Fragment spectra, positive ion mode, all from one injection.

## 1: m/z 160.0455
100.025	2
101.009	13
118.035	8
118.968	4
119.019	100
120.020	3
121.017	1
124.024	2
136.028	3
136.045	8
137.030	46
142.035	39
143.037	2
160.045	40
Likely magnesium adduct ion: MgC4H10NO4+. Collision energy 27.5.

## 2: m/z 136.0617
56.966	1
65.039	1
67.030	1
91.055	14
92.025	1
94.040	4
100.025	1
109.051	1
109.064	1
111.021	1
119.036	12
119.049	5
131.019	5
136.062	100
The ion is C5H6N5+. Collision energy 27.5.

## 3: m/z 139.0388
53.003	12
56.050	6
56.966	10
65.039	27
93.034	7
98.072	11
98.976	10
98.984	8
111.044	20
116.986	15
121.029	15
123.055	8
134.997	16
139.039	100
C7H7O3+; most likely C7H6O3 as [M+H]+. No structure assigned. Collision energy 27.5.

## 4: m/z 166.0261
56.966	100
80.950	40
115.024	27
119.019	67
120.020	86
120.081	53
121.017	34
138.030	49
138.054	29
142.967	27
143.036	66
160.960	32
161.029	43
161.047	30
Precursor loses CO to 138.030, CH2O2 to 120.020. No confident formula. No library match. Collision energy 27.5.

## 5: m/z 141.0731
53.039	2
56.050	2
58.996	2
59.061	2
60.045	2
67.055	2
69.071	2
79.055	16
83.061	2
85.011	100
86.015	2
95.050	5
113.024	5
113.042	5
C8H13S+; most likely C8H12S as [M+H]+. No structure assigned. Collision energy 27.5.
Peak assignments: 113.042 C6H9S+; 85.011 C4H5S+; 79.055 C6H7+
Chance of each structure for C8H12S [M+H]+: 3,4-Diethylthiophene, CCc1cscc1CC 0.29; 3,4-dimethylcyclohex-2-ene-1-thione, CC1=CC(=S)CCC1C 0.05; 9-thiabicyclo[3.3.1]non-1-ene, C1=C2CCCC(CC1)S2 0.03; none of these 0.63

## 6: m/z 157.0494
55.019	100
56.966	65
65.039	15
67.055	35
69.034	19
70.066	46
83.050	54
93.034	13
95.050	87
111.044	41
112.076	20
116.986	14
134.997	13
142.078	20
Precursor loses CH2O2 to 111.044, CH2O2 + H2O to 93.034, C2H2O3 to 83.050. Fragments with one fitting formula: 111.044 C6H7O2+, 95.050 C6H7O+, 93.034 C6H5O+. No confident formula. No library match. Collision energy 27.5.

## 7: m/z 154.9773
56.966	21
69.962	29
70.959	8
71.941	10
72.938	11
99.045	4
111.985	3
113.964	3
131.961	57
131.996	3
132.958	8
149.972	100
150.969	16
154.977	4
Likely inorganic or metal-containing ion. Collision energy 27.5.

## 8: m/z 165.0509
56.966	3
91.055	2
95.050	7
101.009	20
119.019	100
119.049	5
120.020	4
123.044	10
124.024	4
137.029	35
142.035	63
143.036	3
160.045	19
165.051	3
Likely magnesium adduct ion: MgC6H9N2O2+. Collision energy 27.5.

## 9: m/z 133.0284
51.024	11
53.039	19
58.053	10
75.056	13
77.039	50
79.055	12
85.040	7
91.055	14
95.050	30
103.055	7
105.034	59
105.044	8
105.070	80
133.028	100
Ion formula probably C8H5O2+. This spectrum alone may not be enough to confirm it. Collision energy 27.5.

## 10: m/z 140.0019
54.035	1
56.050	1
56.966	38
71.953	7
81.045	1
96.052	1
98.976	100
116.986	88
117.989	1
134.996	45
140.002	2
Likely inorganic or metal-containing ion. Collision energy 27.5.

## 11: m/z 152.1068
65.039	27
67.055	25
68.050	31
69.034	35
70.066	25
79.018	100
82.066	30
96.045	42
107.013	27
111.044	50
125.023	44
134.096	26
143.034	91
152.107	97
C9H14NO+; most likely C9H13NO as [M+H]+. No structure assigned. Collision energy 27.5.
Peak assignments: 152.107 C9H14NO+ precursor; 134.096 C9H12N+; 96.045 C5H6NO+; 82.066 C5H8N+; 79.018 C5H3O+; 70.066 C4H8N+; 69.034 C4H5O+; 68.050 C4H6N+; 67.055 C5H7+; 65.039 C5H5+

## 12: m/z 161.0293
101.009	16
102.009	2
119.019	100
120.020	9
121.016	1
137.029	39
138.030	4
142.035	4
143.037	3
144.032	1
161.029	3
Likely magnesium adduct ion: MgC4H9O5+. Collision energy 27.5.

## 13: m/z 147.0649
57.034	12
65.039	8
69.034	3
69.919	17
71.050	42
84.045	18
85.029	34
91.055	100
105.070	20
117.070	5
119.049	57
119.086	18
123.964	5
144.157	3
Ion formula probably C6H11O4+. This spectrum alone may not be enough to confirm it. Much of the strong signal is not assigned to this ion. Collision energy 27.5.

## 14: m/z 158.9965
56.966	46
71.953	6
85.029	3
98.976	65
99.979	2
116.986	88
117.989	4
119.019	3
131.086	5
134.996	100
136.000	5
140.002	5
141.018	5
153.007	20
Likely inorganic or metal-containing ion. Collision energy 27.5.

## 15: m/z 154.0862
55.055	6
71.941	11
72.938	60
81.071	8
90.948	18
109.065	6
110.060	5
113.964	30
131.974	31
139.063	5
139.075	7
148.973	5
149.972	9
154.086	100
Ion formula probably C8H12NO2+. This spectrum alone may not be enough to confirm it. Much of the strong signal is not assigned to this ion. Collision energy 27.5.

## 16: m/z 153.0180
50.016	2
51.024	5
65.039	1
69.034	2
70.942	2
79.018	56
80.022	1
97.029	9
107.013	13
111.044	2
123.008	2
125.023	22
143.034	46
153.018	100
[M+H-H2O]+ of C7H6O5, probably Gallic acid, O=C(O)c1cc(O)c(O)c(O)c1. Collision energy 27.5.
Peak assignments: 153.018 C7H5O4+ precursor; 125.023 C6H5O3+; 97.029 C5H5O2+; 79.018 C5H3O+; 69.034 C4H5O+; 51.024 C4H3+
Chance of each structure for C7H6O5 [M+H-H2O]+: Gallic acid, O=C(O)c1cc(O)c(O)c(O)c1 0.78; none of these 0.22

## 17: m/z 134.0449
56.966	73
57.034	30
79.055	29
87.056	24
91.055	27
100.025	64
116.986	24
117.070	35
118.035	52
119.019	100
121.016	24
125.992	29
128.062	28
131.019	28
No confident formula. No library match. Collision energy 27.5.

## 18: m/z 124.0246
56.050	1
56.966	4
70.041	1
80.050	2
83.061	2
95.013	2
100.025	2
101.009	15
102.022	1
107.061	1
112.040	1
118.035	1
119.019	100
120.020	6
Likely magnesium adduct ion: MgC4H6NO2+. Collision energy 27.5.

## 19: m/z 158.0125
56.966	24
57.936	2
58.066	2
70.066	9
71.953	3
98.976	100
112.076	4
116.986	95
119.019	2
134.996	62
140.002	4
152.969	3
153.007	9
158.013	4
Likely calcium adduct ion: CaC4H8NO3+. Collision energy 27.5.

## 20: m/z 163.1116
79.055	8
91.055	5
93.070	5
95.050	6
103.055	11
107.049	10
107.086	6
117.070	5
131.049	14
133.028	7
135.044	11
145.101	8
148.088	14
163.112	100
The ion is C11H15O+. Collision energy 27.5.
Peak assignments: 163.112 C11H15O+ precursor; 148.088 C10H12O+•; 145.101 C11H13+; 117.070 C9H9+; 107.086 C8H11+; 107.049 C7H7O+; 103.055 C8H7+; 95.050 C6H7O+; 93.070 C7H9+; 91.055 C7H7+; 79.055 C6H7+

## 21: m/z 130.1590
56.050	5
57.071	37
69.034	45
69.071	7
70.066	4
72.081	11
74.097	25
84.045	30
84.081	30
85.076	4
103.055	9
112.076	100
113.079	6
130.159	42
The ion is C8H20N+. Much of the strong signal is not assigned to this ion. Collision energy 27.5.

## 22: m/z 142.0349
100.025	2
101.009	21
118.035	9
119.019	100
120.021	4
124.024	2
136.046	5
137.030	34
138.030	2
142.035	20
Likely magnesium adduct ion: MgC4H8NO3+. Collision energy 27.5.

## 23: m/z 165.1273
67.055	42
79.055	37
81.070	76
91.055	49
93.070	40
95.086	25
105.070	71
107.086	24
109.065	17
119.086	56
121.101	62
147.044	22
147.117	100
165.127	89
C11H17O+; most likely C11H16O as [M+H]+. No structure assigned. Collision energy 27.5.
Peak assignments: 165.127 C11H17O+ precursor; 147.117 C11H15+; 121.101 C9H13+; 119.086 C9H11+; 109.065 C7H9O+; 107.086 C8H11+; 105.070 C8H9+; 95.086 C7H11+; 93.070 C7H9+; 91.055 C7H7+; 81.070 C6H9+; 79.055 C6H7+; 67.055 C5H7+
Chance of each structure for C11H16O [M+H]+: bicyclo[5.3.1]undec-7-en-2-one, O=C1CCCCC2=CCCC1C2 0.10; none of these 0.90

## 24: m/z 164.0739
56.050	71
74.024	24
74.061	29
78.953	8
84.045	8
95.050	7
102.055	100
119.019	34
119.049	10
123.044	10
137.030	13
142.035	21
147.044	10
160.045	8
[M]+ of C6H14NO2S, probably S-methylmethionine, C[S+](C)CCC(N)C(=O)O. Collision energy 27.5.
Peak assignments: 102.055 C4H8NO2+ (*CCC(N)C(=O)O); 95.050 C6H7O+; 84.045 C4H6NO+; 74.061 C3H8NO+; 74.024 C2H4NO2+; 56.050 C3H6N+
Chance of each structure for C6H14NO2S [M]+: S-methylmethionine, C[S+](C)CCC(N)C(=O)O 0.89; none of these 0.11

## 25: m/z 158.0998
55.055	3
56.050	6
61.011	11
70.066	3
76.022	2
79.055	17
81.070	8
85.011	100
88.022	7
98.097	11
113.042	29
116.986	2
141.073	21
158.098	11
C8H16NS+; most likely C8H15NS as [M+H]+. No structure assigned. Collision energy 27.5.
Peak assignments: 141.073 C8H13S+; 113.042 C6H9S+; 98.097 C6H12N+; 88.022 C3H6NS+; 85.011 C4H5S+; 81.070 C6H9+; 79.055 C6H7+; 61.011 C2H5S+; 56.050 C3H6N+
Chance of each structure for C8H15NS [M+H]+: CCCC=CC1NCCS1 (in silico) 0.17; none of these 0.83

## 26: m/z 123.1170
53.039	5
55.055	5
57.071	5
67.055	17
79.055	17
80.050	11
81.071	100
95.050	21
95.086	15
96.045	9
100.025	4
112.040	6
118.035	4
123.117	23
Ion formula probably C9H15+. This spectrum alone may not be enough to confirm it. Collision energy 27.5.
Peak assignments: 123.117 C9H15+ precursor; 95.086 C7H11+; 81.071 C6H9+; 79.055 C6H7+; 67.055 C5H7+; 57.071 C4H9+; 55.055 C4H7+; 53.039 C4H5+

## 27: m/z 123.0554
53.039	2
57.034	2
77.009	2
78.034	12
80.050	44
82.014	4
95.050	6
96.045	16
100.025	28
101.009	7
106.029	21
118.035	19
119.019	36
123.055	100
[M+H]+ of C6H6N2O, probably Nicotinamide, NC(=O)c1cccnc1. Collision energy 27.5.

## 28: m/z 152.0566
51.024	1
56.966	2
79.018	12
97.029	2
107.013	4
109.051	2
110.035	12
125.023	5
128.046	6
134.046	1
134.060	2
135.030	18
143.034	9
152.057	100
The ion is C5H6N5O+. Collision energy 27.5.

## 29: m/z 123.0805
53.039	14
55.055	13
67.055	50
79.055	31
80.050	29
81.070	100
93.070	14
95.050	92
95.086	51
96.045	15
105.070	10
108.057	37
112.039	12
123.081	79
C8H11O+; most likely C8H10O as [M+H]+. No structure assigned. Collision energy 27.5.
Peak assignments: 123.081 C8H11O+ precursor; 108.057 C7H8O+•; 105.070 C8H9+; 95.086 C7H11+; 95.050 C6H7O+; 93.070 C7H9+; 81.070 C6H9+; 79.055 C6H7+; 67.055 C5H7+; 55.055 C4H7+; 53.039 C4H5+
Chance of each structure for C8H10O [M+H]+: 4-Ethylphenol, CCc1ccc(O)cc1 0.06; 2-Phenylethanol, OCCc1ccccc1 0.03; 2-Ethylphenol, CCc1ccccc1O 0.03; none of these 0.88

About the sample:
Source given for the study: Morella rubra
Mass spectrometer: Q Exactive
Study: Reference metabolome of Morella rubra, several tissues, redundant spectra removed
